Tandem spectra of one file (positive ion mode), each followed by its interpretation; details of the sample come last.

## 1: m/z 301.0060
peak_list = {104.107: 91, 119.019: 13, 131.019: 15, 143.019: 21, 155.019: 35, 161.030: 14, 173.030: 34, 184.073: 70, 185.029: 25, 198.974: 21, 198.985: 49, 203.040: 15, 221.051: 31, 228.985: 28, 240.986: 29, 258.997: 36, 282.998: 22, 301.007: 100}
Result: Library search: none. Formula: undetermined. Losses from the precursor: C2H4O2 to 240.986. Eluted at 19 s.

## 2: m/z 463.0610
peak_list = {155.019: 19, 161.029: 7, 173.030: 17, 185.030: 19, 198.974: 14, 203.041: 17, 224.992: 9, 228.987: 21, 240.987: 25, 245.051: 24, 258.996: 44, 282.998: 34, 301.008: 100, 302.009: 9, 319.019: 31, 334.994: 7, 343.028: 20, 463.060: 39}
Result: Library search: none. Formula: undetermined. Losses from the precursor: C6H10O5 to 301.008, C6H12O6 to 282.998. Eluted at 19 s.

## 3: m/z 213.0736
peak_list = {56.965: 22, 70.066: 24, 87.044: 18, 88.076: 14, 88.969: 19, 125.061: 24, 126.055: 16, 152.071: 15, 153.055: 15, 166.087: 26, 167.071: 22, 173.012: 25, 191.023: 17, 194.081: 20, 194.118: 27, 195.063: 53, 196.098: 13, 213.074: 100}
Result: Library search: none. Formula: undetermined. Losses from the precursor: H2O to 195.063. By mass alone: 87.044 C4H7O2+, 70.066 C4H8N+. Often a marker: 70.066 (proline immonium); isomers are possible. Eluted at 27 s.

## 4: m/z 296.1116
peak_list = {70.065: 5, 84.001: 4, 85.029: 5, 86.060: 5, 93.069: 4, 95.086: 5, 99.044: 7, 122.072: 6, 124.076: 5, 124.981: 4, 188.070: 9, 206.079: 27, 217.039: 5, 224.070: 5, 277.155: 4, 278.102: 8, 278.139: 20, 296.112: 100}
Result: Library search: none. Formula: undetermined. Losses from the precursor: H2O to 278.102. By mass alone: 99.044 C5H7O2+, 95.086 C7H11+, 93.069 C7H9+, 86.060 C4H8NO+, 85.029 C4H5O2+, 70.065 C4H8N+. Often a marker: 70.065 (proline immonium); isomers are possible. Eluted at 30 s.

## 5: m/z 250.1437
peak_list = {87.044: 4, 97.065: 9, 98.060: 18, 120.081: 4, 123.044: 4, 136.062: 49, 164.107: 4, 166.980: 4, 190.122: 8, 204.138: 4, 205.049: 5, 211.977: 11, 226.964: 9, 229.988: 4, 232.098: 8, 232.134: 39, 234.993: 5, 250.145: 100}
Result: Ion formula C14H20NO3+; adduct and structure open. Eluted at 31 s.

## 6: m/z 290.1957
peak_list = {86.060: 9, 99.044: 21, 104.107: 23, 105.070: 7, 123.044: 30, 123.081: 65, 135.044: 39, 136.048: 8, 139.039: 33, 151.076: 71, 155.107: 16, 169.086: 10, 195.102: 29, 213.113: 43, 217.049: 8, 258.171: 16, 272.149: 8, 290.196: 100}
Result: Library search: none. Formula candidates: C14H28NO5+ 0.78. If C14H28NO5+: main product ions: 258.171 C13H24NO4+, 213.113 C11H17O4+, 195.102 C11H15O3+, 155.107 C9H15O2+, 151.076 C9H11O2+, 139.039 C7H7O3+, 135.044 C8H7O2+, 123.044 C7H7O2+, 105.070 C8H9+, 104.107 C5H14NO+, 99.044 C5H7O2+, 86.060 C4H8NO+. Losses from the precursor: CH4O to 258.171. Eluted at 32 s.

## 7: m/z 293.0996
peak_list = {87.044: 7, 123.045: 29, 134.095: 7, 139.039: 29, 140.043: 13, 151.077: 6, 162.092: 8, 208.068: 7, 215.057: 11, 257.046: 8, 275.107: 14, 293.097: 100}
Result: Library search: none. Formula: undetermined. By mass alone: 139.039 C7H7O3+, 123.045 C7H7O2+, 87.044 C4H7O2+. Eluted at 38 s.

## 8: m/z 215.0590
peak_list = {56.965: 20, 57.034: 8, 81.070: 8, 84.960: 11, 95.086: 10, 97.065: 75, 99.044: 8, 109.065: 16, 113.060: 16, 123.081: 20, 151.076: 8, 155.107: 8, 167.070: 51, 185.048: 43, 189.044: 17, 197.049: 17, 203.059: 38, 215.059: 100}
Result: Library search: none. Formula: undetermined. Losses from the precursor: H2O to 197.049, CH2O to 185.048. By mass alone: 109.065 C7H9O+, 99.044 C5H7O2+, 97.065 C6H9O+, 95.086 C7H11+, 81.070 C6H9+, 57.034 C3H5O+. Eluted at 39 s.

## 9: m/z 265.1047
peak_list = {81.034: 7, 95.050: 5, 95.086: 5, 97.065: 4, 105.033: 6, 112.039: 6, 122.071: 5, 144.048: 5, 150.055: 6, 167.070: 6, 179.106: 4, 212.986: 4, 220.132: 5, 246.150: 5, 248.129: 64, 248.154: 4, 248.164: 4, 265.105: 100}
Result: Ion formula probably C12H18NaO5+. This ion alone may not settle the call. Eluted at 42 s.

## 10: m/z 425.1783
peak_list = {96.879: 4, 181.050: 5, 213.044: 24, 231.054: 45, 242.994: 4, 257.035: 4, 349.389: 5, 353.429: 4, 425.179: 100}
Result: Ion formula C19H30NaO9+; adduct and structure open. This ion alone may not settle the call. Eluted at 45 s.

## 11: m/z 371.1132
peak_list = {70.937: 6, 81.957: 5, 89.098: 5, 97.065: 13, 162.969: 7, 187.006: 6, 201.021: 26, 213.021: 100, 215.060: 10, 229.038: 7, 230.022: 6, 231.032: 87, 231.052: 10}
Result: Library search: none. Formula candidates: C15H24NaO7S+ 0.20. By mass alone: 97.065 C6H9O+. Eluted at 59 s.

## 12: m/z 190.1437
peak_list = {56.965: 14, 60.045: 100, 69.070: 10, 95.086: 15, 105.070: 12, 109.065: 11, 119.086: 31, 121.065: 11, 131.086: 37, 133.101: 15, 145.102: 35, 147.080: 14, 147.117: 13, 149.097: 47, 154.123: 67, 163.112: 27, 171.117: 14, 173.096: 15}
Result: Ion formula C9H20NO3+; adduct and structure open. Eluted at 88 s.

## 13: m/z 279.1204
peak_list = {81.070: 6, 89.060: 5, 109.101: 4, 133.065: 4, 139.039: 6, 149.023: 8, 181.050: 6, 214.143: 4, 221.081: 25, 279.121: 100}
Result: Ion formula probably C13H20NaO5+. This ion alone may not settle the call. Estimated probability 0.88. Eluted at 101 s.
Assigned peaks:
279.121 C13H20NaO5+ (precursor)
181.050 C9H9O4+ (loss of C4H11NaO)
149.023 C8H5O3+
139.039 C7H7O3+
133.065 C9H9O+
109.101 C8H13+
89.060 C4H9O2+
81.070 C6H9+

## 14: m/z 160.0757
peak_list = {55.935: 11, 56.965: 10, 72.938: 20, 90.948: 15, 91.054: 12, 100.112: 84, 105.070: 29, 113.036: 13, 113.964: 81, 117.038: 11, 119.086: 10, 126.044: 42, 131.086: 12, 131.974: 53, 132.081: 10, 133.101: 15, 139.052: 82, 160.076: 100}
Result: Ion formula probably C10H10NO+. Much of the strong signal is not assigned to this ion. Eluted at 105 s.

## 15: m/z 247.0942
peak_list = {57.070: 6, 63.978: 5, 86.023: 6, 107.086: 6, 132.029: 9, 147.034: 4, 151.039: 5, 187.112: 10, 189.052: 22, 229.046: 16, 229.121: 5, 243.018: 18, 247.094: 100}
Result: C12H16NaO4+; most likely C12H16O4 as [M+Na]+. No structure assigned. Eluted at 109 s.

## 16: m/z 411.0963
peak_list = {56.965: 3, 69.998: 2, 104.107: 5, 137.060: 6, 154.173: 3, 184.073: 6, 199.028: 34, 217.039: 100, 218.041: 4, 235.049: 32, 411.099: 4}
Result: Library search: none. Formula candidates: C16H19N4O7S+ 0.32. By mass alone: 137.060 C8H9O2+. Eluted at 113 s.

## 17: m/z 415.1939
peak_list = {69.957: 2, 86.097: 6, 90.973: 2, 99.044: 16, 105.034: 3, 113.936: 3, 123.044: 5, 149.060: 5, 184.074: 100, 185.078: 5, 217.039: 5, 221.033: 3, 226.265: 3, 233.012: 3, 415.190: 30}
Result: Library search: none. Formula: undetermined. By mass alone: 99.044 C5H7O2+, 86.097 C5H12N+. Eluted at 114 s.

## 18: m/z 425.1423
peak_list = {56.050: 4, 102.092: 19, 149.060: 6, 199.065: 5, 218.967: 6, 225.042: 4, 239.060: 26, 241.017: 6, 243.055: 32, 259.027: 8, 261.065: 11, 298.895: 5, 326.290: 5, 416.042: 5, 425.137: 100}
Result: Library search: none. Formula: undetermined. By mass alone: 102.092 C5H12NO+, 56.050 C3H6N+. Eluted at 126 s.

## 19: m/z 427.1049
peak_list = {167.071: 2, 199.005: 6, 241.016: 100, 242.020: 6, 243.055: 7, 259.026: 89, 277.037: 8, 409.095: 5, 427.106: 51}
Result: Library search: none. Formula candidates: C18H20N4NaO5S+ 0.15. Eluted at 128 s.

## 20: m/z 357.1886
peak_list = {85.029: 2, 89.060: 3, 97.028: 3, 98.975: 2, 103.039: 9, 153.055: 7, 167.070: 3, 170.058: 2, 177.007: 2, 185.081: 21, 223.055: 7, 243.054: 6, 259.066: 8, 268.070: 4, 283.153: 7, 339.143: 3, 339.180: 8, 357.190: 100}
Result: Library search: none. Formula: undetermined. By mass alone: 103.039 C4H7O3+, 89.060 C4H9O2+, 85.029 C4H5O2+. Often a marker: 89.060 (polyethylene glycol unit); isomers are possible. Eluted at 131 s.

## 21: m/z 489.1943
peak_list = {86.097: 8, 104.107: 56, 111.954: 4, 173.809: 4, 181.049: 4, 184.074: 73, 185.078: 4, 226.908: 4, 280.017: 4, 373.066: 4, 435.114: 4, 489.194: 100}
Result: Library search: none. Formula: undetermined. By mass alone: 104.107 C5H14NO+, 86.097 C5H12N+. Often a marker: 104.107 (choline); isomers are possible. Eluted at 133 s.

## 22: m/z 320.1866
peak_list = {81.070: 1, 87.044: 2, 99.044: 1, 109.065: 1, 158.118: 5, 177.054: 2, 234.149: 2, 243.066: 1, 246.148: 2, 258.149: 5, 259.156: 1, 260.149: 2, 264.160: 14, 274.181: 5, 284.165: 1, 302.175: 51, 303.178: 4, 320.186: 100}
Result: Ion formula probably C18H26NO4+. This scan alone may not settle the call. Estimated probability 0.89. Eluted at 140 s.
Structure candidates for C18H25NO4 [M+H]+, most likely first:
CC1=CC2(CCCCN3C(C4CC(C)C(=O)O4)CCC32)OC1=O 0.16
something else 0.84
Assigned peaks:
320.186 C18H26NO4+ (precursor)
302.175 C18H24NO3+ (loss of H2O)
274.181 C17H24NO2+ (loss of CH2O2)
264.160 C15H22NO3+ (loss of C3H4O)
258.149 C16H20NO2+ (loss of C2H6O2)
158.118 C8H16NO2+

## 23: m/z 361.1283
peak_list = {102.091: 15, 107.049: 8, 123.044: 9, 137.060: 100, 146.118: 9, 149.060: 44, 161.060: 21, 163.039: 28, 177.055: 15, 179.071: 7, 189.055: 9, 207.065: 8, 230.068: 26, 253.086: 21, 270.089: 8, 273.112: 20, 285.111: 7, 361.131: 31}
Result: C19H21O7+; most likely C19H20O7 as [M+H]+. No structure assigned. Estimated probability 0.84. Eluted at 145 s.
Assigned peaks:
361.131 C19H21O7+ (precursor)
285.111 C17H17O4+ (loss of C2H4O3)
273.112 C16H17O4+ (loss of C3H4O3)
253.086 C16H13O3+
207.065 C11H11O4+
189.055 C11H9O3+
179.071 C10H11O3+
177.055 C10H9O3+
163.039 C9H7O3+
161.060 C10H9O2+
149.060 C9H9O2+
137.060 C8H9O2+
123.044 C7H7O2+
107.049 C7H7O+

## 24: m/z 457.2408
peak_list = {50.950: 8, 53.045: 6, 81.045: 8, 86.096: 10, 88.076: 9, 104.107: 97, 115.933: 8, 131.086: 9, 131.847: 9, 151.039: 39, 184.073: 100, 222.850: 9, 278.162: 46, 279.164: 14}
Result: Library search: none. Formula: undetermined. By mass alone: 131.086 C10H11+, 104.107 C5H14NO+, 88.076 C4H10NO+, 86.096 C5H12N+, 81.045 C4H5N2+. Often a marker: 104.107 (choline); isomers are possible. Eluted at 146 s.

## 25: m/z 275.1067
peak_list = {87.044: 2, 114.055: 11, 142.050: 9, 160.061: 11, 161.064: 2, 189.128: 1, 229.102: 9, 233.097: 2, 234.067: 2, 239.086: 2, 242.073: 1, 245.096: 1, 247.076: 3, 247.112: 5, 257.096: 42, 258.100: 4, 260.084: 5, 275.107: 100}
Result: Ion formula probably C19H15O2+. Estimated probability 0.83. Eluted at 149 s.
Assigned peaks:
275.107 C19H15O2+ (precursor)
260.084 C18H12O2+•
257.096 C19H13O+ (loss of H2O)
247.112 C18H15O+ (loss of CO)
247.076 C17H11O2+ (loss of C2H4)
239.086 C19H11+ (loss of 2 H2O)
233.097 C17H13O+ (loss of C2H2O)
229.102 C18H13+ (loss of CH2O2)
87.044 C4H7O2+

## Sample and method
MS platform: Q Exactive
Run type: blank
Method: C18 RP-UHPLC Q Exactive positive
Dataset: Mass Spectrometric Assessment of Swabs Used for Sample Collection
Keywords: Swab, metabolomics, GNPS, feces
Repository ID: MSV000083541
